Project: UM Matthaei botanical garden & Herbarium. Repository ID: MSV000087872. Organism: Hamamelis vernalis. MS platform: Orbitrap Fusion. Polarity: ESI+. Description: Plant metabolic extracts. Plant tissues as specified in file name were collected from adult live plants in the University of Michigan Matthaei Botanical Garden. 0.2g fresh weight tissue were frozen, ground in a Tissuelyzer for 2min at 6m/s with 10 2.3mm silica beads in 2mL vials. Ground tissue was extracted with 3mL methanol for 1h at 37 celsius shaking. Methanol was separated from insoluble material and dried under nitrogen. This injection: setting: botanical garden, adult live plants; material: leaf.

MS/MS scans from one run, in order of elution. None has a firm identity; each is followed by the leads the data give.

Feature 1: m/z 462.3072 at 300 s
[462.304,8] <precursor>|[359.199,5]|[237.185,37] <C15H25O2+>|[219.175,100] <C15H23O+>|[201.165,14] <C15H21+>|[167.143,51] <C11H19O+>|[161.132,7]|[159.117,12] <C12H15+>|[149.133,16] <C11H17+>|[147.117,12] <C11H15+>|[145.101,8] <C11H13+>|[143.107,72] <C8H15O2+>|[141.036,4]|[141.026,4]|[137.098,4]|[133.101,38] <C10H13+>|[131.085,4]|[127.112,10] <C8H15O+>|[127.076,8] <C7H11O2+>|[125.096,28] <C8H13O+>|[123.117,5] <C9H15+>|[121.101,5] <C9H13+>|[95.086,7] <C7H11+>|[81.071,11] <C6H9+>|[76.100,4]|[74.027,3]|[71.050,8] <C4H7O+>
Result: C23H44NO8+; most likely C23H40O8 as [M+NH4]+. No structure assigned.

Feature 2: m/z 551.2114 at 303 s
[551.210,100] <precursor>|[491.188,3]|[489.210,13] <C24H34NaO9+>|[391.679,2]|[353.268,5]|[335.258,4]|[303.050,32] <C15H11O7+>|[298.935,2]|[191.108,2] <C12H15O2+>|[167.070,2] <C9H11O3+>|[145.050,3] <C6H9O4+>|[144.017,2]|[127.039,5] <C6H7O3+>|[109.102,2] <C8H13+>|[105.018,2] <C3H5O4+>|[85.029,3] <C4H5O2+>|[82.988,2]|[53.995,1]
Result: Ion formula probably C25H36NaO12+.
Possible structures for C25H36O12 [M+Na]+ (probability): salvinicin A, COC(=O)C1CC(OC(C)=O)C(=O)C2C1(C)CCC1C(=O)OC(C3(O)C(OC)OC(OC)C3O)CC12C: 16%; not listed: 84%

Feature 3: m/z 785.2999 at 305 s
[785.300,100] <precursor>|[747.398,7]|[692.036,6]|[623.245,57] <C32H40NaO11+>|[379.137,8] <C17H24NaO8+>|[295.023,14]|[254.767,7]|[182.991,7] <C5H4NaO6+>|[153.019,6] <C7H5O4+>|[80.879,5]
Result: C38H50NaO16+; most likely C38H50O16 as [M+Na]+. No structure assigned. Another ion of the same compound would help confirm this.

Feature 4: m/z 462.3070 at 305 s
[426.323,14]|[325.172,5]|[318.088,6]|[237.185,24] <C15H25O2+>|[219.175,88] <C15H23O+>|[201.164,15] <C15H21+>|[173.918,6]|[169.123,8] <C10H17O2+>|[167.143,100] <C11H19O+>|[149.132,14] <C11H17+>|[147.117,16] <C11H15+>|[145.101,8] <C11H13+>|[143.107,47] <C8H15O2+>|[141.091,7] <C8H13O2+>|[140.107,22]|[133.101,43] <C10H13+>|[128.107,9]|[125.096,17] <C8H13O+>|[123.081,7] <C8H11O+>|[121.101,7] <C9H13+>|[109.102,9] <C8H13+>|[107.086,8] <C8H11+>|[95.086,12] <C7H11+>|[85.029,6] <C4H5O2+>|[81.071,12] <C6H9+>|[79.055,5] <C6H7+>|[72.931,5]|[71.100,4]|[71.050,14] <C4H7O+>|[59.986,5]
Result: Ion formula probably C23H44NO8+.

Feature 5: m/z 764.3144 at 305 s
[747.737,3]|[615.892,3]|[517.186,4]|[387.144,83] <C21H23O7+>|[369.134,8] <C21H21O6+>|[355.117,16]|[339.121,3]|[331.358,3]|[327.121,4]|[309.113,3]|[298.115,3]|[295.098,3]|[263.091,34] <C14H15O5+>|[235.097,6] <C13H15O4+>|[233.082,4]|[219.102,4]|[209.081,4]|[205.087,5] <C12H13O3+>|[203.070,5] <C12H11O3+>|[191.070,100] <C11H11O3+>|[181.050,19] <C9H9O4+>|[179.071,7] <C10H11O3+>|[175.075,3]|[167.070,6]|[165.055,3]|[163.076,4] <C10H11O2+>|[151.039,40] <C8H7O3+>|[137.060,15] <C8H9O2+>
Result: [M+NH4]+ of C37H46O16; a weak lead is COc1cc(C2OC(c3cc(OC)c(OC(CO)C(O)c4ccc(OC5OC(CO)C(O)C(O)C5O)c(OC)c4)c(OC)c3)C3COCC23)ccc1O or something close to it. Class: Lignan glycosides.

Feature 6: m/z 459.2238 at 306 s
[211.169,100] <C13H23O2+>|[195.102,3]|[193.159,91] <C13H21O+>|[175.148,55] <C13H19+>|[175.076,2]|[165.164,3]|[151.148,5] <C11H19+>|[151.112,2]|[149.133,5] <C11H17+>|[145.050,2]|[137.096,9] <C9H13O+>|[137.060,10] <C8H9O2+>|[135.117,86] <C10H15+>|[133.101,12] <C10H13+>|[127.039,6] <C6H7O3+>|[123.117,3]|[123.081,5] <C8H11O+>|[121.101,7] <C9H13+>|[119.086,34] <C9H11+>|[109.102,51] <C8H13+>|[109.029,2]|[107.086,4] <C8H11+>|[105.070,2]|[105.019,3]|[99.081,2]|[95.086,9] <C7H11+>|[85.029,7] <C4H5O2+>|[81.071,2]|[69.071,3]
Result: [M+H]+ of C22H34O10; a weak lead is CC1=CC(=O)CC(C)(C)C1CCC(C)OC1OC(COC(=O)CC(=O)O)C(O)C(O)C1O or something close to it. Class: Fatty Acyls.
Possible structures for C22H34O10 [M+H]+ (probability): CC1=CC(=O)CC(C)(C)C1CCC(C)OC1OC(COC(=O)CC(=O)O)C(O)C(O)C1O: 70%; not listed: 30%

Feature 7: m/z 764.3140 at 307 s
[539.108,3]|[517.186,4]|[387.144,70] <C21H23O7+>|[369.135,7] <C21H21O6+>|[357.135,3]|[355.118,13] <C20H19O6+>|[337.106,4]|[309.115,4]|[298.890,3]|[295.097,3]|[263.092,33] <C14H15O5+>|[235.096,8] <C13H15O4+>|[233.081,5] <C13H13O4+>|[219.102,4]|[209.082,5] <C11H13O4+>|[205.086,6] <C12H13O3+>|[203.071,6] <C12H11O3+>|[191.070,100] <C11H11O3+>|[181.050,19] <C9H9O4+>|[179.071,8] <C10H11O3+>|[175.075,3]|[173.132,3]|[167.070,6] <C9H11O3+>|[163.076,3]|[151.039,54] <C8H7O3+>|[137.060,16] <C8H9O2+>|[127.013,3]
Result: [M+NH4]+ of C37H46O16; a weak lead is COc1cc(C2OC(c3cc(OC)c(OC(CO)C(O)c4ccc(OC5OC(CO)C(O)C(O)C5O)c(OC)c4)c(OC)c3)C3COCC23)ccc1O or something close to it. Class: Lignan glycosides.

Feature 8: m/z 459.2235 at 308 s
[426.713,5]|[377.056,6]|[321.244,9]|[263.922,5]|[260.180,5]|[245.153,10]|[231.138,9] <C15H19O2+>|[211.169,100] <C13H23O2+>|[205.122,22] <C13H17O2+>|[204.839,5]|[203.107,8] <C13H15O2+>|[195.102,6] <C11H15O3+>|[193.159,94] <C13H21O+>|[191.107,63] <C12H15O2+>|[177.091,20] <C11H13O2+>|[175.148,69] <C13H19+>|[165.164,5] <C12H21+>|[165.090,7]|[151.148,7]|[151.112,6] <C10H15O+>|[151.076,43] <C9H11O2+>|[149.132,15] <C11H17+>|[137.060,18] <C8H9O2+>|[135.117,86] <C10H15+>|[133.101,13] <C10H13+>|[127.040,9] <C6H7O3+>|[123.117,9] <C9H15+>|[123.080,8] <C8H11O+>|[121.102,10] <C9H13+>|[119.093,4]|[119.086,26] <C9H11+>|[109.102,60] <C8H13+>|[98.895,5]|[95.086,17] <C7H11+>|[85.029,5] <C4H5O2+>|[81.071,7] <C6H9+>
Result: [M+H]+ of C22H34O10; a weak lead is CC1=CC(=O)CC(C)(C)C1CCC(C)OC1OC(COC(=O)CC(=O)O)C(O)C(O)C1O or something close to it. Class: Fatty Acyls.
Possible structures for C22H34O10 [M+H]+ (probability): CC1=CC(=O)CC(C)(C)C1CCC(C)OC1OC(COC(=O)CC(=O)O)C(O)C(O)C1O: 66%; not listed: 34%

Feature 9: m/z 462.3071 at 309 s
[333.879,4]|[333.846,4]|[237.184,21]|[219.174,72] <C15H23O+>|[201.164,11] <C15H21+>|[169.122,5] <C10H17O2+>|[167.143,100] <C11H19O+>|[161.133,4] <C12H17+>|[159.117,6] <C12H15+>|[153.127,3]|[151.112,6] <C10H15O+>|[149.133,19] <C11H17+>|[147.117,7] <C11H15+>|[145.101,4]|[143.107,42] <C8H15O2+>|[133.101,35] <C10H13+>|[127.112,5] <C8H15O+>|[127.075,2]|[125.096,17] <C8H13O+>|[123.117,4] <C9H15+>|[121.101,6] <C9H13+>|[119.086,2]|[109.102,7] <C8H13+>|[107.086,6] <C8H11+>|[105.070,3]|[99.081,3]|[95.086,7] <C7H11+>|[93.070,4] <C7H9+>|[83.086,3]|[81.071,4] <C6H9+>|[71.050,8] <C4H7O+>|[69.071,2]|[58.007,2]
Result: C23H44NO8+; most likely C23H40O8 as [M+NH4]+. No structure assigned.

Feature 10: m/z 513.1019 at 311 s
[513.101,100] <precursor>|[360.807,1]|[351.214,17]|[351.143,1]|[335.219,3]|[309.037,17] <C15H10NaO6+>|[308.029,7] <C15H9NaO6+•>|[296.858,1]|[227.075,1]|[227.053,24] <C8H12NaO6+>|[223.754,1]
Result: [M+Na]+ of C23H22O12; probably kaempferol-O-acetylhexoside, CC(=O)OCC1OC(Oc2c(-c3ccc(O)cc3)oc3cc(O)cc(O)c3c2=O)C(O)C(O)C1O or a near isomer. Class: Flavonoids.
Possible structures for C23H22O12 [M+Na]+ (probability): kaempferol-O-acetylhexoside, CC(=O)OCC1OC(Oc2c(-c3ccc(O)cc3)oc3cc(O)cc(O)c3c2=O)C(O)C(O)C1O: 40%; CC(=O)C(O)C1OC(Oc2c(-c3ccc(O)cc3)oc3cc(O)cc(O)c3c2=O)C(O)C(O)C1O: 3%; not listed: 57%

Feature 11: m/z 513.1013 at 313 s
[513.101,100] <precursor>|[427.148,2]|[351.215,12]|[309.037,12] <C15H10NaO6+>|[308.029,6] <C15H9NaO6+•>|[283.099,9]|[265.089,8]|[227.053,33] <C8H12NaO6+>|[128.958,1]
Result: [M+Na]+ of C23H22O12; probably kaempferol-O-acetylhexoside, CC(=O)OCC1OC(Oc2c(-c3ccc(O)cc3)oc3cc(O)cc(O)c3c2=O)C(O)C(O)C1O or a near isomer. Class: Flavonoids.
Possible structures for C23H22O12 [M+Na]+ (probability): kaempferol-O-acetylhexoside, CC(=O)OCC1OC(Oc2c(-c3ccc(O)cc3)oc3cc(O)cc(O)c3c2=O)C(O)C(O)C1O: 39%; CC(=O)C(O)C1OC(Oc2c(-c3ccc(O)cc3)oc3cc(O)cc(O)c3c2=O)C(O)C(O)C1O: 3%; not listed: 58%

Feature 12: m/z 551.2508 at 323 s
[383.171,5] <C19H27O8+>|[365.160,6] <C19H25O7+>|[319.045,4]|[303.050,16] <C15H11O7+>|[209.117,100] <C12H17O3+>|[191.107,10] <C12H15O2+>|[173.096,19] <C12H13O+>|[161.096,5] <C11H13O+>|[159.029,4]|[137.060,3]|[135.081,25] <C9H11O+>|[113.023,2]|[85.029,2]
Result: C28H39O11+; most likely C28H38O11 as [M+H]+. No structure assigned. Class: Tannins. This scan alone may not settle the call.
Possible structures for C28H38O11 [M+H]+ (probability): COc1cc(C(=O)OCC2OC(OC(C)C=CC3C(C)=CC(=O)CC3(C)C)C(O)C(O)C2O)cc(OC)c1O (in silico): 18%; not listed: 82%

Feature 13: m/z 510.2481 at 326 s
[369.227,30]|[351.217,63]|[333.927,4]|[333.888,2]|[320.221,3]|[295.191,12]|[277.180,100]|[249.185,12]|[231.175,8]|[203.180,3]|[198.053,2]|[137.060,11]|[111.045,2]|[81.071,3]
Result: Tentative formulas, best first: C29H36NO7+ 0.19. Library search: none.

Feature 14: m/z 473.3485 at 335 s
[419.314,17]|[401.306,21] <C26H41O3+>|[383.296,10] <C26H39O2+>|[359.297,7]|[311.295,26] <C20H39O2+>|[293.284,24] <C20H37O+>|[281.282,8]|[275.276,10]|[165.163,12] <C12H21+>|[165.091,11] <C10H13O2+>|[163.148,21] <C12H19+>|[151.148,24] <C11H19+>|[149.133,36] <C11H17+>|[145.049,11] <C6H9O4+>|[139.112,7] <C9H15O+>|[137.133,26] <C10H17+>|[135.117,16] <C10H15+>|[127.040,14] <C6H7O3+>|[125.133,14] <C9H17+>|[123.117,41] <C9H15+>|[113.097,9] <C7H13O+>|[111.117,21] <C8H15+>|[111.081,17] <C7H11O+>|[109.102,67] <C8H13+>|[107.086,17] <C8H11+>|[99.081,14] <C6H11O+>|[97.102,22] <C7H13+>|[95.086,100] <C7H11+>|[85.065,23] <C5H9O+>|[85.029,22] <C4H5O2+>|[83.086,33] <C6H11+>|[81.071,62] <C6H9+>|[71.086,9] <C5H11+>|[69.071,25] <C5H9+>|[57.071,10] <C4H9+>|[55.055,10] <C4H7+>
Result: Ion formula probably C26H49O7+. Another ion of the same compound would help confirm this.

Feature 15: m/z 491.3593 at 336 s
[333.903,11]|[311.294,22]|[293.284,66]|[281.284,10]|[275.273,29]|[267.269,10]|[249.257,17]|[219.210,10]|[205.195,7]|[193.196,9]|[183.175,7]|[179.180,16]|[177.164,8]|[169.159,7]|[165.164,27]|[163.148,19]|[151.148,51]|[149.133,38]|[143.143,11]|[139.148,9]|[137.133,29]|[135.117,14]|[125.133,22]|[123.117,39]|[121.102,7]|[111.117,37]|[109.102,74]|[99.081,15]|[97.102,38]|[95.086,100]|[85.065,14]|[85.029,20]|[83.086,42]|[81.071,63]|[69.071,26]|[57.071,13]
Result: Precursor loses C6H12O6 to 311.294. Tentative formulas, best first: C26H51O8+ 0.81. Top candidate: [M+H]+ of C26H50O8. Assuming C26H51O8+: fragment formulas: 311.294 C20H39O2+, 293.284 C20H37O+, 281.284 C19H37O+, 267.269 C18H35O+, 249.257 C18H33+, 219.210 C16H27+, 205.195 C15H25+, 193.196 C14H25+, 183.175 C12H23O+, 179.180 C13H23+, 177.164 C13H21+, 169.159 C11H21O+, 165.164 C12H21+, 163.148 C12H19+, 151.148 C11H19+, 149.133 C11H17+, 143.143 C9H19O+, 139.148 C10H19+, 137.133 C10H17+, 135.117 C10H15+, 125.133 C9H17+, 123.117 C9H15+, 121.102 C9H13+, 111.117 C8H15+, 109.102 C8H13+, 99.081 C6H11O+, 97.102 C7H13+, 95.086 C7H11+, 85.065 C5H9O+, 85.029 C4H5O2+, 83.086 C6H11+, 81.071 C6H9+, 69.071 C5H9+, 57.071 C4H9+. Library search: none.

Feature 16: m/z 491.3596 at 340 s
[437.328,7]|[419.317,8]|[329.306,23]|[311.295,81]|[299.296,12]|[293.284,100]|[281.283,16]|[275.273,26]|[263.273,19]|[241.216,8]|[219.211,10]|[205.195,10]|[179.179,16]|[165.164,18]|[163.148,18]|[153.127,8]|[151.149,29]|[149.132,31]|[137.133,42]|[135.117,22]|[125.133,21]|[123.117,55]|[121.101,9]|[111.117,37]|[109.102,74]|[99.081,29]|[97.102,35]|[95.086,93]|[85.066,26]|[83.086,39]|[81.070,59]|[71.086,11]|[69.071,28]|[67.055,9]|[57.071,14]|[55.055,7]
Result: Precursor loses C6H10O5 to 329.306, C6H12O6 to 311.295. Tentative formulas, best first: C26H51O8+ 0.68; C27H47N4O4+ 0.17. Top candidate: [M+H]+ of C26H50O8. Assuming C26H51O8+: main product ions: 437.328 C26H45O5+, 419.317 C26H43O4+, 329.306 C20H41O3+, 311.295 C20H39O2+, 299.296 C19H39O2+, 293.284 C20H37O+, 263.273 C19H35+, 241.216 C15H29O2+, 219.211 C16H27+, 205.195 C15H25+, 179.179 C13H23+, 165.164 C12H21+, 163.148 C12H19+, 153.127 C10H17O+, 151.149 C11H19+, 149.132 C11H17+, 137.133 C10H17+, 135.117 C10H15+, 125.133 C9H17+, 123.117 C9H15+, 121.101 C9H13+, 111.117 C8H15+, 109.102 C8H13+, 99.081 C6H11O+, 97.102 C7H13+, 95.086 C7H11+, 85.066 C5H9O+, 83.086 C6H11+, 81.070 C6H9+, 71.086 C5H11+, 69.071 C5H9+, 67.055 C5H7+, 57.071 C4H9+, 55.055 C4H7+. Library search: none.
